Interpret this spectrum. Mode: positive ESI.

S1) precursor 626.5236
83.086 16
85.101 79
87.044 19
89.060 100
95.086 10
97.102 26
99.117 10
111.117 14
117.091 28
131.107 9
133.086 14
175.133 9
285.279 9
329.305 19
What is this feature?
Ion C33H72NO9+, likely [M+NH4]+ of C33H68O9; structure open. This scan alone may not settle the call. tR 8.0 min.
Fragment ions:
- 83.086: C6H11+
- 85.101: C6H13+
- 87.044: C4H7O2+
- 95.086: C7H11+
- 97.102: C7H13+
- 99.117: C7H15+
- 111.117: C8H15+
- 117.091: C6H13O2+
- 131.107: C7H15O2+
- 175.133: C9H19O3+
- 285.279: C18H37O2+
- 329.305: C20H41O3+

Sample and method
Organism listed for the study: Homo sapiens
Instrument: Q Exactive
Setting: house
Material: surface swab
Extract: ethanol
Project: Homechem LCMS data
Tags: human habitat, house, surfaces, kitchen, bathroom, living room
